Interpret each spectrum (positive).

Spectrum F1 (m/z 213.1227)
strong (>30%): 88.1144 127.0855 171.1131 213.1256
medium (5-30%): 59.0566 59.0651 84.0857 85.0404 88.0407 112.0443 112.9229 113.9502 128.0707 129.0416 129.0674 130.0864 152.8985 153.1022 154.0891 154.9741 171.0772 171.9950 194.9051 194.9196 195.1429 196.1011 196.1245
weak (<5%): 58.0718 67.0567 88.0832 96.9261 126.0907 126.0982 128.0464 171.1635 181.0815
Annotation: Neutral losses: C2H2O to 171.1131, C3H6 to 171.0772, C2H4O2 to 153.1022. Small ions: 85.0404 C3H5N2O+. No confident formula. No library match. Observed at 18.3 min.

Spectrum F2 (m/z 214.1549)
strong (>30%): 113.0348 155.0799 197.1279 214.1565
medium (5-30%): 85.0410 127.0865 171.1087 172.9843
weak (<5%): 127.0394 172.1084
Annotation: Ion C10H20N3O2+, likely [M+H]+ of C10H19N3O2; structure open. This scan alone may not settle the call. Estimated probability 0.76. Observed at 18.3 min.
Fragment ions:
214.1565 precursor
197.1279 C10H17N2O2+ (NH3 lost)
172.1084 C7H14N3O2+ (C3H6 lost)
127.0865 C6H11N2O+ (C4H9NO lost)
113.0348 C4H5N2O2+ (C6H15N lost)

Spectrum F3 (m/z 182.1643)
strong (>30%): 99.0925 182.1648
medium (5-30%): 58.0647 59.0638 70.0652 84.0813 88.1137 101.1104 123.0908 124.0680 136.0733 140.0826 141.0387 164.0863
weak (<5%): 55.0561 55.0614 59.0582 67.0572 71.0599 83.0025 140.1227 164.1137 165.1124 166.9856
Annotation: Tentative composition C10H20N3+. This scan alone may not settle the call. Observed at 18.4 min.

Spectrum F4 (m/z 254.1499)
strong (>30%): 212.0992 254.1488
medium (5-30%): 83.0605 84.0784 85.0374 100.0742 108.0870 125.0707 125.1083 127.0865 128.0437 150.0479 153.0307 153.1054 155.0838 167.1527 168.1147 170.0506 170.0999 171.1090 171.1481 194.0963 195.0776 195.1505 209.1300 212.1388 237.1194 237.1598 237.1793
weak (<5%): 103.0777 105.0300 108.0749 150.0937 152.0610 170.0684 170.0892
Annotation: Neutral losses: C2H2O to 212.1388, CH3NO to 209.1300, C3H9N to 195.0776, C5H7NO3 to 125.1083. Small ions: 125.1083 C7H13N2+, 83.0605 C4H7N2+. No confident formula. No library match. Observed at 18.4 min.

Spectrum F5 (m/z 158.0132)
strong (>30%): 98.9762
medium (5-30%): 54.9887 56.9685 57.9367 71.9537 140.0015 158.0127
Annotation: Likely inorganic or metal-containing ion. Estimated probability 0.80. Observed at 18.4 min.

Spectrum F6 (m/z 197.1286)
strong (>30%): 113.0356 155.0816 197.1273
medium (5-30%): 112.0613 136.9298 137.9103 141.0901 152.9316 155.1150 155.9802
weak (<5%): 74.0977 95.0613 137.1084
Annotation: Ion C10H17N2O2+, likely [M+H]+ of C10H16N2O2; structure open. This scan alone may not settle the call. Estimated probability 0.72. Observed at 18.4 min.
Fragment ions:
197.1273 precursor
155.0816 C7H11N2O2+ (C3H6 lost)
137.1084 C8H13N2+ (C2H4O2 lost)
113.0356 C4H5N2O2+ (C6H12 lost)
95.0613 C5H7N2+ (C5H10O2 lost)
74.0977 C4H12N+ (C6H5NO2 lost)

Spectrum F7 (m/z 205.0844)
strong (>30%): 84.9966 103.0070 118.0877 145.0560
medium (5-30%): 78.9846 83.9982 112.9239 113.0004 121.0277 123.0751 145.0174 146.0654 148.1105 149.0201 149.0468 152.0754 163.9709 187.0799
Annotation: Probably not a sample metabolite as such: calcium adduct ion, CaC6H17N2O3+. This scan alone may not settle the call. Estimated probability 0.67. Observed at 18.4 min.

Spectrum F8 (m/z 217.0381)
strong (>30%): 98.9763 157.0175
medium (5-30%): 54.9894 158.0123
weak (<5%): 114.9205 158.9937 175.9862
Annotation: Neutral losses: C2H4O2 to 157.0175. Ranked ion formulas (unconfirmed): C5H15O5P2+ (46% of fragment height). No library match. Observed at 18.5 min.

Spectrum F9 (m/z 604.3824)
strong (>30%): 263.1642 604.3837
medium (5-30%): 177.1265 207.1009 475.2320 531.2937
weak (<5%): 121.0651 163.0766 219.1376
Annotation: [M+NH4]+ of C34H50O8; best candidate, uncertain: Cc1cc(CCC(=O)OCCOCCOCCOC(=O)CCc2cc(C)c(O)c(C(C)(C)C)c2)cc(C(C)(C)C)c1O. Class: Benzene and substituted derivatives. Estimated probability 0.68. Observed at 19.1 min.
Possible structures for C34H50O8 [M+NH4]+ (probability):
Cc1cc(CCC(=O)OCCOCCOCCOC(=O)CCc2cc(C)c(O)c(C(C)(C)C)c2)cc(C(C)(C)C)c1O: 68%
Cc1cc(O)c(C(C)(C)C)cc1CCC(=O)OCCOCCOCCOC(=O)CCc1cc(C(C)(C)C)c(O)cc1C: 5%
something else: 27%
Fragment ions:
604.3837 precursor
531.2937 C30H43O8+ (C4H11N lost)
475.2320 C26H35O8+ (C8H19N lost)
263.1642 C16H23O3+
219.1376 C14H19O2+
207.1009 C12H15O3+
177.1265 C12H17O+
163.0766 C10H11O2+
121.0651 C8H9O+

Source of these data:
Species: Homo sapiens
Clinical group: scleroderma, high risk, borderline pulmonary pressures
Method: reversed-phase LC-MS, positive mode, QTOF
Treatment: peak exercise
Material: plasma
Dataset: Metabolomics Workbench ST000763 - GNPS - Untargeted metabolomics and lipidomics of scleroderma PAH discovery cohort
